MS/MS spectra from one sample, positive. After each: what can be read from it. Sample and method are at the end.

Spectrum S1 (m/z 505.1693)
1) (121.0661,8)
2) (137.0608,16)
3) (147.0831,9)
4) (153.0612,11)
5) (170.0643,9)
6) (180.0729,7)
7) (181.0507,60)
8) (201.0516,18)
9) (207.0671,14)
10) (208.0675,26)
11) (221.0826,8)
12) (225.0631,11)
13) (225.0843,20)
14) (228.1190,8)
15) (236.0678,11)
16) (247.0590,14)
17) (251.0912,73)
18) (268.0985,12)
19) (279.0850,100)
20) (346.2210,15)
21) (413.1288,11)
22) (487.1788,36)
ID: Best ion formula, uncertain: C25H29O11+. This scan alone may not settle the call. Estimated probability 0.81. Eluted at 923 s.
Annotated peaks: m/z 137.0608 C8H9O2+; m/z 181.0507 C9H9O4+; m/z 221.0826 C12H13O4+; m/z 236.0678 C12H12O5+•; m/z 247.0590 C13H11O5+; m/z 251.0912 C13H15O5+; m/z 279.0850 C14H15O6+

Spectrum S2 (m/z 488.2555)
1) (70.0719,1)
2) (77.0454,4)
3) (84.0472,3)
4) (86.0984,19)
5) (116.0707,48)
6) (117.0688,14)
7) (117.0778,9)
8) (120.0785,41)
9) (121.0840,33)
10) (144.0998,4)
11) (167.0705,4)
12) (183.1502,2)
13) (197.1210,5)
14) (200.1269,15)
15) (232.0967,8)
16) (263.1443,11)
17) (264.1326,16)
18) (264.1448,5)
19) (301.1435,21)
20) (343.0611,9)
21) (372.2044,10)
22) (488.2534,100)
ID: Ion C25H35N4O6+, likely [M+H]+ of C25H34N4O6; structure open. What was isolated is the M+1 isotope of that ion. Estimated probability 0.78. Eluted at 932 s.

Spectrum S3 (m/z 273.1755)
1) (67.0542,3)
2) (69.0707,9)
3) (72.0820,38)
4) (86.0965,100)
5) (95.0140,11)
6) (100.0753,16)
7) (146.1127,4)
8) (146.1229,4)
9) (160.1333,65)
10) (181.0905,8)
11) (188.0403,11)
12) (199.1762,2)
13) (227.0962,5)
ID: By mass alone: 86.0965 C5H12N+, 72.0820 C4H10N+, 69.0707 C5H9+. Often a marker: 86.0965 (leucine or isoleucine immonium); isomers are possible. Eluted at 931 s.

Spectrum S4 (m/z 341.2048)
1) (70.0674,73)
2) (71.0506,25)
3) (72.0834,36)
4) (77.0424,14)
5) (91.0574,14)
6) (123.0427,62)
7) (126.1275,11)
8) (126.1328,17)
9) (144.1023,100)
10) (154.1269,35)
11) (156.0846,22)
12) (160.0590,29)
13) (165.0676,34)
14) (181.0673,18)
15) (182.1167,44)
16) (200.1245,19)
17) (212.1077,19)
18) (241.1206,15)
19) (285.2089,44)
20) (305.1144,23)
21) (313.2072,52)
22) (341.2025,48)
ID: The ion is C17H29N2O5+. This scan alone may not settle the call. Eluted at 930 s.

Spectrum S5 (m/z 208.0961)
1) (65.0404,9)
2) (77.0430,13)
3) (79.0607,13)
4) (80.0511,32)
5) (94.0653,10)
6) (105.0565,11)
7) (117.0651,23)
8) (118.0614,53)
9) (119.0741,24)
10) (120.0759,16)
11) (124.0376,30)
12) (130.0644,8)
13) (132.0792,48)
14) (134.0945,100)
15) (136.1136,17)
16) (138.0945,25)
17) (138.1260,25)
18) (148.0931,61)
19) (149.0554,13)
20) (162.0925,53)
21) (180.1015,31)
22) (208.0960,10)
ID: Ion C11H14NO3+, likely [M+H]+ of C11H13NO3; structure open. Eluted at 923 s.

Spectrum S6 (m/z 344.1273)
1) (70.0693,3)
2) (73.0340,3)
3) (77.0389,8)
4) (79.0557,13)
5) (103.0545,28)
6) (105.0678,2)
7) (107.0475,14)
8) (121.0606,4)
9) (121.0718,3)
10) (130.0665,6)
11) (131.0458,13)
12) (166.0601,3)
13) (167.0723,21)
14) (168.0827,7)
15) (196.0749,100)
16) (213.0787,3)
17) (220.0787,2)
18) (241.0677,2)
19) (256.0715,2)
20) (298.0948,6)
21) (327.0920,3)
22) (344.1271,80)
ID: By mass alone: 103.0545 C8H7+, 77.0389 C6H5+. Eluted at 923 s.

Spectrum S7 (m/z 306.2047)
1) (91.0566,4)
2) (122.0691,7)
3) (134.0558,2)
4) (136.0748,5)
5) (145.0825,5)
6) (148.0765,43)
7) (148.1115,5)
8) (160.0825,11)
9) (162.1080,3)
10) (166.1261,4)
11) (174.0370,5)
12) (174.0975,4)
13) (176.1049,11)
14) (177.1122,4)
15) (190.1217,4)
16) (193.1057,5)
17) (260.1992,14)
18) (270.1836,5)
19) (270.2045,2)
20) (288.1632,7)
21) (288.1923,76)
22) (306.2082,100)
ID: Ion C18H28NO3+, likely [M+H]+ of C18H27NO3; structure open. Eluted at 934 s.

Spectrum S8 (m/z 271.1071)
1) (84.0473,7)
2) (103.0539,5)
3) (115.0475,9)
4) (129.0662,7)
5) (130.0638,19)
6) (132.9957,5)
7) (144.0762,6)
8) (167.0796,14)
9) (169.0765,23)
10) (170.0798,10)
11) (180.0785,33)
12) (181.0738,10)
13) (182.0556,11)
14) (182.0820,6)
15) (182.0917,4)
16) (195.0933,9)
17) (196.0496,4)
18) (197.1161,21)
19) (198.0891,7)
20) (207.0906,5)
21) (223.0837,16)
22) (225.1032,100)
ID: Ion C15H15N2O3+, likely [M+H]+ of C15H14N2O3; structure open. Estimated probability 0.85. Eluted at 933 s.
Annotated peaks: m/z 103.0539 C8H7+ loss of C7H8N2O3; m/z 129.0662 C5H9N2O2+ loss of C10H6O; m/z 169.0765 C11H9N2+ loss of C4H6O3; m/z 180.0785 C10H12O3+•; m/z 182.0820 C9H12NO3+ loss of C6H3N; m/z 207.0906 C14H11N2+ loss of CH2O2 + H2O; m/z 225.1032 C14H13N2O+ loss of CH2O2

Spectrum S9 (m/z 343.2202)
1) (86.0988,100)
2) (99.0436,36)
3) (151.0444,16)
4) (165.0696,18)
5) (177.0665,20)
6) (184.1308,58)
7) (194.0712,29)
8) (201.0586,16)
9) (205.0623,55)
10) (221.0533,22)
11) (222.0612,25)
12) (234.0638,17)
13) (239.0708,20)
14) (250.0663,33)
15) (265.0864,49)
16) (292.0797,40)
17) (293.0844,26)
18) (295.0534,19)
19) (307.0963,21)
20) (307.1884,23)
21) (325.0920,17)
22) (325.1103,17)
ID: Best ion formula, uncertain: C17H31N2O5+. This scan alone may not settle the call. Much of the strong signal is not assigned to this ion. Eluted at 937 s.

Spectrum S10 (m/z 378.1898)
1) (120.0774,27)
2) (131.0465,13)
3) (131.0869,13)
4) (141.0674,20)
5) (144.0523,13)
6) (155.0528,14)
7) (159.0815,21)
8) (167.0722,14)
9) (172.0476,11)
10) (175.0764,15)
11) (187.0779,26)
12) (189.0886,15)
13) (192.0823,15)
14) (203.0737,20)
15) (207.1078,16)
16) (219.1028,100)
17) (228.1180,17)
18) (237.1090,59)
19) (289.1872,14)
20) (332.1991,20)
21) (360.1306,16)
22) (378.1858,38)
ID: The ion is C20H28NO6+. Eluted at 923 s.

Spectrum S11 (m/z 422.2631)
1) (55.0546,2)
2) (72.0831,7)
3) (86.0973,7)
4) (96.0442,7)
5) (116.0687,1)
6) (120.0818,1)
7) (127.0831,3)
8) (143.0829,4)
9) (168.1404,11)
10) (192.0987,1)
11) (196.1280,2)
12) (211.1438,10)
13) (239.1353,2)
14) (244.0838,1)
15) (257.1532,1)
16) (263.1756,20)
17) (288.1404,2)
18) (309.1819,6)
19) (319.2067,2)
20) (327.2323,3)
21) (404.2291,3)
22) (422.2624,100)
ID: Best ion formula, uncertain: C22H36N3O5+. Estimated probability 0.64. Eluted at 923 s.
Annotated peaks: m/z 55.0546 C4H7+; m/z 86.0973 C5H12N+; m/z 96.0442 C5H6NO+; m/z 120.0818 C8H10N+; m/z 192.0987 C6H14N3O4+; m/z 196.1280 C6H18N3O4+; m/z 211.1438 C11H19N2O2+; m/z 257.1532 C17H21O2+ loss of C5H15N3O3; m/z 263.1756 C15H23N2O2+ loss of C7H13NO3; m/z 309.1819 C16H25N2O4+ loss of C6H11NO; m/z 327.2323 C20H29N3O+•; m/z 404.2291 C22H32N2O5+•; m/z 422.2624 C22H36N3O5+ precursor

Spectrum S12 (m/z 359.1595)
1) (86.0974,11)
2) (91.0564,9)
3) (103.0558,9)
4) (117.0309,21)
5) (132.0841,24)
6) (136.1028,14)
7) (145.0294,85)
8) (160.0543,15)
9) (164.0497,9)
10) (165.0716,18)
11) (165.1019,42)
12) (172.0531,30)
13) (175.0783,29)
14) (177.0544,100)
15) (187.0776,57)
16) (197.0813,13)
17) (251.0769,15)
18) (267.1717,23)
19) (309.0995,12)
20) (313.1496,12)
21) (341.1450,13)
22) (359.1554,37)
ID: Ion C19H23N2O5+, likely [M+H]+ of C19H22N2O5; structure open. Estimated probability 0.79. Eluted at 922 s.
Annotated peaks: m/z 86.0974 C5H12N+; m/z 145.0294 C9H5O2+; m/z 165.1019 C9H13N2O+ loss of C10H10O4; m/z 172.0531 C11H8O2+•; m/z 177.0544 C10H9O3+ loss of C9H14N2O2; m/z 197.0813 C10H13O4+ loss of C9H10N2O; m/z 309.0995 C18H15NO4+•

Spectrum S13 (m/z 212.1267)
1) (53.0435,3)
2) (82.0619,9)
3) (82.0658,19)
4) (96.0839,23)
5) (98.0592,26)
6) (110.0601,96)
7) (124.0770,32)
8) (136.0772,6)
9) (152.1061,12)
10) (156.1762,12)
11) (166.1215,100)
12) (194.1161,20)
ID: Neutral losses: H2O to 194.1161, CH2O2 to 166.1215, C2H4O2 to 152.1061. Eluted at 929 s.

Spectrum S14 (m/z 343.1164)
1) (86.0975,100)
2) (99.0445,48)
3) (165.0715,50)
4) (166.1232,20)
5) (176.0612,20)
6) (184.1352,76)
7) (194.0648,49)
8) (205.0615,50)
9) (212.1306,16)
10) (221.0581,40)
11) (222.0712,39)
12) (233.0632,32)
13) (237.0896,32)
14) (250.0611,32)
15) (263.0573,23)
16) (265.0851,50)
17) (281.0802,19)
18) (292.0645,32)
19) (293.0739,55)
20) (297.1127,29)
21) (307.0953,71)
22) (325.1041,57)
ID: Neutral losses: 2 H2O to 307.0953, CH2O2 to 297.1127. By mass alone: 86.0975 C5H12N+. Often a marker: 86.0975 (leucine or isoleucine immonium); isomers are possible. Eluted at 936 s.

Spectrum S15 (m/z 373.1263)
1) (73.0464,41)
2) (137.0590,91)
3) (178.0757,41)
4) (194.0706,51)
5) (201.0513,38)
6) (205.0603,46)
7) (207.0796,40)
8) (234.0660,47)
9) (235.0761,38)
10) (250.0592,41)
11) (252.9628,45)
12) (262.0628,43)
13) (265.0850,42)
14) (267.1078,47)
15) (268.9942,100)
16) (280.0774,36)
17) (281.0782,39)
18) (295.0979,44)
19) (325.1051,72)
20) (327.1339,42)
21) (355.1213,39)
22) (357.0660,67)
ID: Best ion formula, uncertain: C20H21O7+. Much of the strong signal is not assigned to this ion. Eluted at 936 s.

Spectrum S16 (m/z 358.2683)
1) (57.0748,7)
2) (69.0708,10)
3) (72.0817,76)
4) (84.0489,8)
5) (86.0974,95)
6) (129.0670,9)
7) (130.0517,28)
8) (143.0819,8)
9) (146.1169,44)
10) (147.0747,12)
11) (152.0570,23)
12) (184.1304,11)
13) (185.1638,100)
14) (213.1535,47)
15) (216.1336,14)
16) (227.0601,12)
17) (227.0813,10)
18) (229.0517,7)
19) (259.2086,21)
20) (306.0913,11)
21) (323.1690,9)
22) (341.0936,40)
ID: Best ion formula, uncertain: C18H36N3O4+. Estimated probability 0.54. Eluted at 929 s.
Annotated peaks: m/z 69.0708 C5H9+; m/z 72.0817 C4H10N+; m/z 86.0974 C5H12N+; m/z 129.0670 C5H9N2O2+; m/z 130.0517 C8H6N2+•; m/z 143.0819 C6H11N2O2+; m/z 146.1169 C7H16NO2+; m/z 152.0570 C7H8N2O2+•; m/z 185.1638 C10H21N2O+ loss of C8H15NO3; m/z 216.1336 C9H18N3O3+ loss of C9H18O

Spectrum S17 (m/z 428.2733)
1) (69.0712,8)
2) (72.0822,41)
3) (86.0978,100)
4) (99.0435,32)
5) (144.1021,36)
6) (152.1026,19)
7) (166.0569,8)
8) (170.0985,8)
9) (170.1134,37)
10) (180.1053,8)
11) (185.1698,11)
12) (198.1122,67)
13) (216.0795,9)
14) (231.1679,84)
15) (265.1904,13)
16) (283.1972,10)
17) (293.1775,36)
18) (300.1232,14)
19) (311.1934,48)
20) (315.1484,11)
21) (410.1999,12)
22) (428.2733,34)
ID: Best ion formula, uncertain: C21H38N3O6+. Another ion of the same compound would help confirm this. Eluted at 927 s.

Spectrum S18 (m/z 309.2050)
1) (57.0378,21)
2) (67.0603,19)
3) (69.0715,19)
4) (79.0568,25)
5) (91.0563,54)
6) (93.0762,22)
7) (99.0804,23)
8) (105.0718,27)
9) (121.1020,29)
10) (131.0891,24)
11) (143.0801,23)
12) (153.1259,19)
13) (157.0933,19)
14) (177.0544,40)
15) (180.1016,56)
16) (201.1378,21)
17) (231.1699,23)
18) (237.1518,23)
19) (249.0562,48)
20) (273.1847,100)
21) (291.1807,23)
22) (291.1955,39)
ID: Best ion formula, uncertain: C18H29O4+. Much of the strong signal is not assigned to this ion. Eluted at 933 s.

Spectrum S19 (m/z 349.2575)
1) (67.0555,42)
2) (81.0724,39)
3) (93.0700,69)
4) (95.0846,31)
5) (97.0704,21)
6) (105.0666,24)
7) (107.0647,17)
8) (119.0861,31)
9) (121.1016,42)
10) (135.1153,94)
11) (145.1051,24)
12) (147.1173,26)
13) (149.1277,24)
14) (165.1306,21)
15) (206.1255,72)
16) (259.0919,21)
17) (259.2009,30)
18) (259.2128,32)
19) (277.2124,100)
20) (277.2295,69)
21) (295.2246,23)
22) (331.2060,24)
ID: Best ion formula, uncertain: C18H37O6+. Much of the strong signal is not assigned to this ion. Eluted at 921 s.

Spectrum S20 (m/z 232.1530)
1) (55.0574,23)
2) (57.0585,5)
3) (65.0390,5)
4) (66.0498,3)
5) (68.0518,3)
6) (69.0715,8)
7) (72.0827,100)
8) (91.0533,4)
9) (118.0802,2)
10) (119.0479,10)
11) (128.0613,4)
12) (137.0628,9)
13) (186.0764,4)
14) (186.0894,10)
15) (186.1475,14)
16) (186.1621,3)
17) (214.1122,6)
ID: The ion is C11H22NO4+. This scan alone may not settle the call. Much of the strong signal is not assigned to this ion. Eluted at 929 s.

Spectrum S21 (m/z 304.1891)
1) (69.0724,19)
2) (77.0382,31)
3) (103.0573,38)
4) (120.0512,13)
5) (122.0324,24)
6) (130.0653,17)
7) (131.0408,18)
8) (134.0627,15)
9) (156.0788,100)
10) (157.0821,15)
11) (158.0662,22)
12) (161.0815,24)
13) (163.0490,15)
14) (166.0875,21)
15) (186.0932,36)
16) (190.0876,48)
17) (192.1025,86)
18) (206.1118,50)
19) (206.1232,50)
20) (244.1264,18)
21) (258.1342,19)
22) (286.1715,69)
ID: Best ion formula, uncertain: C18H26NO3+. Eluted at 935 s.

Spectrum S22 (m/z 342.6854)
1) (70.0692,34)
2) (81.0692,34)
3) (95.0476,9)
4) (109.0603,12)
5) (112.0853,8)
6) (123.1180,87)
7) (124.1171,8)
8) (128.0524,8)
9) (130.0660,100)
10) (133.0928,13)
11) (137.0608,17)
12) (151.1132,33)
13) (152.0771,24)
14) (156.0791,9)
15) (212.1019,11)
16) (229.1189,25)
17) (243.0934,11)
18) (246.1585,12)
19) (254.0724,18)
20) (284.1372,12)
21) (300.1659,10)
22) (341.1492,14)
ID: By mass alone: 137.0608 C8H9O2+, 130.0660 C9H8N+, 123.1180 C9H15+. Often a marker: 130.0660 (indole methylene); isomers are possible. Eluted at 926 s.

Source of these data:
Source given for the study: vinegar
MS platform: Agilent 5977B,  TripleTOF5600
Sample: material: commercial vinegar
Title: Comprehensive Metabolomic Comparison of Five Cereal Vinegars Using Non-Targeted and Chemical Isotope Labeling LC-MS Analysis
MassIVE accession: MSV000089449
